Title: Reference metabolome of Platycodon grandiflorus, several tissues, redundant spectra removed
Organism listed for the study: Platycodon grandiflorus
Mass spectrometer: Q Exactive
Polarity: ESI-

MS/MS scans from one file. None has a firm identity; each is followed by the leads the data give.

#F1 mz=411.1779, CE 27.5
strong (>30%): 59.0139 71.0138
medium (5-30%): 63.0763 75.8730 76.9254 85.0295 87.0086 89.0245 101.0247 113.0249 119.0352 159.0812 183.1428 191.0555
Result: Tentative formulas, best first: C19H27N2O8- (score 0.50, explains 62%). Low-mass fragments fit 119.0352 C4H7O4-, 113.0249 C5H5O3-, 101.0247 C4H5O3-, 89.0245 C3H5O3-, 87.0086 C3H3O3-, 85.0295 C4H5O2-, 71.0138 C3H3O2-, 59.0139 C2H3O2-.

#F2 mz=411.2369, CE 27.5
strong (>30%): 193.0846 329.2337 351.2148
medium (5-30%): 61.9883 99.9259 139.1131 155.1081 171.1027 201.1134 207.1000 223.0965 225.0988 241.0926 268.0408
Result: Low-mass fragments fit 171.1027 C9H15O3-, 155.1081 C9H15O2-, 139.1131 C9H15O-.

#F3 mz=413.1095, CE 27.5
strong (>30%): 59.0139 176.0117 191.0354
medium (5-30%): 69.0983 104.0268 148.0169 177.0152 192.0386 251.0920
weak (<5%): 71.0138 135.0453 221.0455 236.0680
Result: [M+CH3COO]- of C16H18O9; probably Scopolin, COc1cc2ccc(=O)oc2cc1OC1OC(CO)C(O)C(O)C1O or a near isomer. Likely class: Coumarins and derivatives. Confidence 0.87.
Ranked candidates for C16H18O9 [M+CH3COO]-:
Scopolin, COc1cc2ccc(=O)oc2cc1OC1OC(CO)C(O)C(O)C1O (0.36)
Magnolioside, COc1cc2oc(=O)ccc2cc1OC1OC(CO)C(O)C(O)C1O (0.07)
none of these (0.57)
Annotated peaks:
m/z 59.0139 C2H3O2-
m/z 191.0354 C10H7O4-

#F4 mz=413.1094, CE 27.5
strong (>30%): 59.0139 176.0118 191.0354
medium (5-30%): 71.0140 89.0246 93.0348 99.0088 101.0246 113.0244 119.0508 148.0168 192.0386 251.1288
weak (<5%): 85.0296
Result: [M+CH3COO]- of C16H18O9; probably Scopolin, COc1cc2ccc(=O)oc2cc1OC1OC(CO)C(O)C(O)C1O or a near isomer. Confidence 0.85.
Ranked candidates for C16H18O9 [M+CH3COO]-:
Scopolin, COc1cc2ccc(=O)oc2cc1OC1OC(CO)C(O)C(O)C1O (0.35)
Magnolioside, COc1cc2oc(=O)ccc2cc1OC1OC(CO)C(O)C(O)C1O (0.07)
none of these (0.58)
Annotated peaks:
m/z 59.0139 C2H3O2-
m/z 71.0140 C3H3O2-
m/z 85.0296 C4H5O2-
m/z 89.0246 C3H5O3-
m/z 93.0348 C6H5O-
m/z 99.0088 C4H3O3-
m/z 101.0246 C4H5O3-
m/z 113.0244 C5H5O3-
m/z 119.0508 C8H7O-
m/z 191.0354 C10H7O4-
m/z 251.1288 C14H19O4- (C4H2O7 lost)

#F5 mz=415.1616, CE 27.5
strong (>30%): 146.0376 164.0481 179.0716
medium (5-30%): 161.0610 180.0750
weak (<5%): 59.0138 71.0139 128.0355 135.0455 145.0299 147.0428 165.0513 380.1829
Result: [M-H]- of C19H28O10; a weak lead is COc1cc(C=CCO)ccc1OC(CO)COC1OC(CO)C(O)C(O)C1O or something close to it. Confidence 0.52.
Ranked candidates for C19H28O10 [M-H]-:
COc1cc(C=CCO)ccc1OC(CO)COC1OC(CO)C(O)C(O)C1O (0.32)
none of these (0.68)
Annotated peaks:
m/z 146.0376 C9H6O2-•
m/z 161.0610 C10H9O2-
m/z 164.0481 C9H8O3-•
m/z 179.0716 C10H11O3-

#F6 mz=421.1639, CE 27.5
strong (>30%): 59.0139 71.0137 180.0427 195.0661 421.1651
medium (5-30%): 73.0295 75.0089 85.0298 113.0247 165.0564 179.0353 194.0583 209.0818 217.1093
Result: Tentative formulas, best first: C19H30ClO8- (score 0.08, explains 90%). Low-mass fragments fit 113.0247 C5H5O3-, 85.0298 C4H5O2-, 75.0089 C2H3O3-, 73.0295 C3H5O2-, 71.0137 C3H3O2-, 59.0139 C2H3O2-.

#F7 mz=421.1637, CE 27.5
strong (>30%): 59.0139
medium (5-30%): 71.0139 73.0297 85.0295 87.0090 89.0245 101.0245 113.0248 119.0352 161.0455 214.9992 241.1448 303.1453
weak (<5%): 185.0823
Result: Tentative formulas, best first: C18H30O9P- (score 0.80, explains 94%); C19H30ClO8- (score 0.11, explains 91%). The first would be C18H31O9P as [M-H]-. If C18H30O9P-: fragment formulas: 241.1448 C13H21O4-, 185.0823 C9H13O4-, 161.0455 C6H9O5-, 119.0352 C4H7O4-, 113.0248 C5H5O3-, 101.0245 C4H5O3-, 89.0245 C3H5O3-, 87.0090 C3H3O3-, 85.0295 C4H5O2-, 73.0297 C3H5O2-, 71.0139 C3H3O2-, 59.0139 C2H3O2-.

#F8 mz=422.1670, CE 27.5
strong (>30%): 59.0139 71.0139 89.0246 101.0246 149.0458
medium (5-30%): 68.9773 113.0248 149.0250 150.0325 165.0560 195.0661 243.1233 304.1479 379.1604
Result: Best ion formula, uncertain: C17H28NO11-. Confidence 0.78.
Annotated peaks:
m/z 59.0139 C2H3O2-
m/z 71.0139 C3H3O2-
m/z 89.0246 C3H5O3-
m/z 101.0246 C4H5O3-
m/z 113.0248 C5H5O3-
m/z 149.0250 C8H5O3-
m/z 149.0458 C5H9O5-
m/z 150.0325 C8H6O3-•
m/z 165.0560 C9H9O3-
m/z 195.0661 C10H11O4-

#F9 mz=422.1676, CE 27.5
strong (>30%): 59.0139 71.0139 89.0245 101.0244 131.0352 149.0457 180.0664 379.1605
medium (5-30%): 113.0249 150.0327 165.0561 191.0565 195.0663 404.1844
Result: Best ion formula, uncertain: C17H28NO11-. Confidence 0.78.
Annotated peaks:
m/z 59.0139 C2H3O2-
m/z 71.0139 C3H3O2-
m/z 89.0245 C3H5O3-
m/z 101.0244 C4H5O3-
m/z 113.0249 C5H5O3-
m/z 131.0352 C5H7O4-
m/z 149.0457 C5H9O5-
m/z 150.0327 C8H6O3-•
m/z 165.0561 C9H9O3-
m/z 180.0664 C9H10NO3-
m/z 191.0565 C7H11O6-
m/z 195.0663 C10H11O4-

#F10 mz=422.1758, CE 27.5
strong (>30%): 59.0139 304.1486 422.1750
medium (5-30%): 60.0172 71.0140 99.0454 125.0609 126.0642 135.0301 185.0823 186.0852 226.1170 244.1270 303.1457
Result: Low-mass fragments fit 125.0609 C7H9O2-, 99.0454 C5H7O2-, 71.0140 C3H3O2-, 59.0139 C2H3O2-.

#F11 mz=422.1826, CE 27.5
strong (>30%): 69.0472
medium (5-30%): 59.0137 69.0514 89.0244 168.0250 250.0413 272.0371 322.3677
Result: Low-mass fragments fit 89.0244 C3H5O3-, 59.0137 C2H3O2-.

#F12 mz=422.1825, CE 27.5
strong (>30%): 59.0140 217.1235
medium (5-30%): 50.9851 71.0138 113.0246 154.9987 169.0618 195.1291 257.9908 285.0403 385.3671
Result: Best ion formula, uncertain: C21H28NO8-. Confidence 0.73.
Annotated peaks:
m/z 59.0140 C2H3O2-
m/z 71.0138 C3H3O2-
m/z 113.0246 C5H5O3-
m/z 217.1235 C14H17O2-

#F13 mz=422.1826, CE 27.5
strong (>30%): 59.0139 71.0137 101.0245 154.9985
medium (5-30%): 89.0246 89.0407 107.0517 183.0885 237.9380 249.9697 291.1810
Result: Best ion formula, uncertain: C21H28NO8-. Confidence 0.87.
Annotated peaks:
m/z 59.0139 C2H3O2-
m/z 71.0137 C3H3O2-
m/z 89.0246 C3H5O3-
m/z 89.0407 C7H5-
m/z 101.0245 C4H5O3-
m/z 183.0885 C6H15O6-

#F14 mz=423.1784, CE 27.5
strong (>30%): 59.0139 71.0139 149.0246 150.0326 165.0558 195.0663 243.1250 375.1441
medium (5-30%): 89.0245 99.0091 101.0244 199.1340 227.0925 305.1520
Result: Tentative formulas, best first: C20H27N2O8- (score 0.17, explains 91%). Low-mass fragments fit 101.0244 C4H5O3-, 99.0091 C4H3O3-, 89.0245 C3H5O3-, 71.0139 C3H3O2-, 59.0139 C2H3O2-.

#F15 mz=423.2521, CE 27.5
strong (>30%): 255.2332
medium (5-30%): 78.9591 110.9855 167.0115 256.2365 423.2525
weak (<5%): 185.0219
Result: [M-H]- of C20H41O7P; a weak lead is CCCCCCCCCCCCCCCC(=O)OCC(O)COP(=O)(O)OC or something close to it. Likely class: Glycerophospholipids. Confidence 0.56.
Ranked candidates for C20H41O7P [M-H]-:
CCCCCCCCCCCCCCCC(=O)OCC(O)COP(=O)(O)OC (0.56)
CCCCCCCCCCCCCCCC(=O)OC(CO)COP(=O)(O)OC (in silico) (0.04)
(2-methoxy-3-phosphonooxypropyl) hexadecanoate, CCCCCCCCCCCCCCCC(=O)OCC(COP(=O)(O)O)OC (0.04)
none of these (0.36)
Annotated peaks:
m/z 78.9591 O3P-
m/z 110.9855 CH4O4P-
m/z 167.0115 C4H8O5P-
m/z 255.2332 C16H31O2- (C4H9O5P lost)
m/z 423.2525 C20H40O7P- precursor

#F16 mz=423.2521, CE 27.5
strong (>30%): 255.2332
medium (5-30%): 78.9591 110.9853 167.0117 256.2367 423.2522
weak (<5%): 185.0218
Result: [M-H]- of C20H41O7P; a weak lead is CCCCCCCCCCCCCCCC(=O)OCC(O)COP(=O)(O)OC or something close to it. Likely class: Glycerophospholipids. Confidence 0.56.
Ranked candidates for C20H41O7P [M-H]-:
CCCCCCCCCCCCCCCC(=O)OCC(O)COP(=O)(O)OC (0.56)
CCCCCCCCCCCCCCCC(=O)OC(CO)COP(=O)(O)OC (in silico) (0.04)
(2-methoxy-3-phosphonooxypropyl) hexadecanoate, CCCCCCCCCCCCCCCC(=O)OCC(COP(=O)(O)O)OC (0.04)
none of these (0.36)
Annotated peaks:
m/z 78.9591 O3P-
m/z 110.9853 CH4O4P-
m/z 167.0117 C4H8O5P-
m/z 255.2332 C16H31O2- (C4H9O5P lost)
m/z 423.2522 C20H40O7P- precursor

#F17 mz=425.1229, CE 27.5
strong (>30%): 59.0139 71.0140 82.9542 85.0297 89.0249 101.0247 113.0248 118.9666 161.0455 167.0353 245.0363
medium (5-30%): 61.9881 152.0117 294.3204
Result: Low-mass fragments fit 113.0248 C5H5O3-, 101.0247 C4H5O3-, 89.0249 C3H5O3-, 85.0297 C4H5O2-, 71.0140 C3H3O2-, 59.0139 C2H3O2-.

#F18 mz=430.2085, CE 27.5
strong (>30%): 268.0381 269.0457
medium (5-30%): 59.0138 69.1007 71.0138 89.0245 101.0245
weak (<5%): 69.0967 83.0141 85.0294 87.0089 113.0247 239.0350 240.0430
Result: Low-mass fragments fit 101.0245 C4H5O3-, 89.0245 C3H5O3-, 71.0138 C3H3O2-, 59.0138 C2H3O2-.

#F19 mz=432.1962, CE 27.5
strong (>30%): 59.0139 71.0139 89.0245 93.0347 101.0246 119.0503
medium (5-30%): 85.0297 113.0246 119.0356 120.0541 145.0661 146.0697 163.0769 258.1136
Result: Tentative formulas, best first: C22H30N3O4S- (score 0.80, explains 94%). The first would be C22H31N3O4S as [M-H]-. If C22H30N3O4S-: main product ions: 258.1136 C15H16NO3-, 163.0769 C10H11O2-, 145.0661 C10H9O-, 119.0503 C8H7O-, 119.0356 C4H7O4-, 113.0246 C5H5O3-, 101.0246 C4H5O3-, 93.0347 C6H5O-, 89.0245 C3H5O3-, 85.0297 C4H5O2-, 71.0139 C3H3O2-, 59.0139 C2H3O2-.

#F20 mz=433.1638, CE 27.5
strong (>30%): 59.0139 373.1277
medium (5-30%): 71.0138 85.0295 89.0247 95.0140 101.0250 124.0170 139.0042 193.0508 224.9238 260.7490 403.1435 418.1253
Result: Low-mass fragments fit 101.0250 C4H5O3-, 95.0140 C5H3O2-, 89.0247 C3H5O3-, 85.0295 C4H5O2-, 71.0138 C3H3O2-, 59.0139 C2H3O2-.

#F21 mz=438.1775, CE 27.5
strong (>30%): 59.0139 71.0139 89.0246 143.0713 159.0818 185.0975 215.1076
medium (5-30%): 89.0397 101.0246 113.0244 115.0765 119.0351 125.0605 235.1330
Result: Best ion formula, uncertain: C21H28NO9-. Confidence 0.51.
Annotated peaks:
m/z 59.0139 C2H3O2-
m/z 71.0139 C3H3O2-
m/z 89.0246 C3H5O3-
m/z 89.0397 C7H5-
m/z 101.0246 C4H5O3-
m/z 113.0244 C5H5O3-
m/z 115.0765 C6H11O2-
m/z 119.0351 C4H7O4-
m/z 125.0605 C7H9O2-
m/z 143.0713 C7H11O3-
m/z 159.0818 C11H11O-
m/z 185.0975 C13H13O-
m/z 215.1076 C14H15O2-

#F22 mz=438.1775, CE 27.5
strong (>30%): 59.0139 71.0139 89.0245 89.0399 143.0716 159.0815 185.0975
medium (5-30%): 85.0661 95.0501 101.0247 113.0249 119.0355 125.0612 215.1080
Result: Best ion formula, uncertain: C21H28NO9-. Confidence 0.51.
Annotated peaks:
m/z 59.0139 C2H3O2-
m/z 71.0139 C3H3O2-
m/z 85.0661 C5H9O-
m/z 89.0245 C3H5O3-
m/z 89.0399 C7H5-
m/z 95.0501 C6H7O-
m/z 101.0247 C4H5O3-
m/z 113.0249 C5H5O3-
m/z 119.0355 C4H7O4-
m/z 125.0612 C7H9O2-
m/z 143.0716 C7H11O3-
m/z 159.0815 C11H11O-
m/z 185.0975 C13H13O-
m/z 215.1080 C14H15O2-

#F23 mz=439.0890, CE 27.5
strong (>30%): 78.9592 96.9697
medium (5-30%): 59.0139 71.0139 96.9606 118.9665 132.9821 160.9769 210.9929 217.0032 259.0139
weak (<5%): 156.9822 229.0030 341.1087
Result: Low-mass fragments fit 71.0139 C3H3O2-, 59.0139 C2H3O2-.

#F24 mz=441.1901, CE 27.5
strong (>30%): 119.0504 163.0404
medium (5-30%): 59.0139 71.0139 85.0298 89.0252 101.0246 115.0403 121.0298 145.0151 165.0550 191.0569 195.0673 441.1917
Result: Tentative formulas, best first: C18H34O10P- (score 0.68, explains 92%). If C18H34O10P-: assigned ions: 195.0673 C10H11O4-, 191.0569 C7H11O6-, 163.0404 C9H7O3-, 145.0151 C5H5O5-, 121.0298 C7H5O2-, 119.0504 C8H7O-, 115.0403 C5H7O3-, 101.0246 C4H5O3-, 89.0252 C3H5O3-, 85.0298 C4H5O2-, 71.0139 C3H3O2-, 59.0139 C2H3O2-.

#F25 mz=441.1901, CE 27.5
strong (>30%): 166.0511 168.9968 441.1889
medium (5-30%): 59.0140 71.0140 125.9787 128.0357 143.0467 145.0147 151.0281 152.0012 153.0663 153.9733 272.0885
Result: Low-mass fragments fit 145.0147 C5H5O5-, 143.0467 C5H7N2O3-, 128.0357 C5H6NO3-, 71.0140 C3H3O2-, 59.0140 C2H3O2-.

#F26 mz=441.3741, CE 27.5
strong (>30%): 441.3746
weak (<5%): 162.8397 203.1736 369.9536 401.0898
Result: Ion formula C30H49O2-; adduct and structure open.

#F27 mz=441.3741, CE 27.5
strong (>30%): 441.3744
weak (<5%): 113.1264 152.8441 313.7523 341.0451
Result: Ion formula C30H49O2-; adduct and structure open.

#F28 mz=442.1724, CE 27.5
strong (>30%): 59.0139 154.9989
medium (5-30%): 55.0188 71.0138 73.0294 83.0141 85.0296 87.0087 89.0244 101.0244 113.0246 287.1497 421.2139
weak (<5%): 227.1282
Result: Best ion formula, uncertain: C20H28NO10-. Confidence 0.57.
Annotated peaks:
m/z 55.0188 C3H3O-
m/z 59.0139 C2H3O2-
m/z 71.0138 C3H3O2-
m/z 73.0294 C3H5O2-
m/z 83.0141 C4H3O2-
m/z 85.0296 C4H5O2-
m/z 87.0087 C3H3O3-
m/z 89.0244 C3H5O3-
m/z 101.0244 C4H5O3-
m/z 113.0246 C5H5O3-
m/z 287.1497 C14H23O6- (C6H5NO4 lost)

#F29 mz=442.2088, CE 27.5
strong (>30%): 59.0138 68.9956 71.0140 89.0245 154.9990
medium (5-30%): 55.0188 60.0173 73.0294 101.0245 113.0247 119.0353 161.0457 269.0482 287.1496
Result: Best ion formula, uncertain: C21H32NO9-. Confidence 0.75.
Annotated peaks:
m/z 55.0188 C3H3O-
m/z 59.0138 C2H3O2-
m/z 71.0140 C3H3O2-
m/z 73.0294 C3H5O2-
m/z 89.0245 C3H5O3-
m/z 101.0245 C4H5O3-
m/z 113.0247 C5H5O3-
m/z 119.0353 C4H7O4-
m/z 161.0457 C6H9O5-
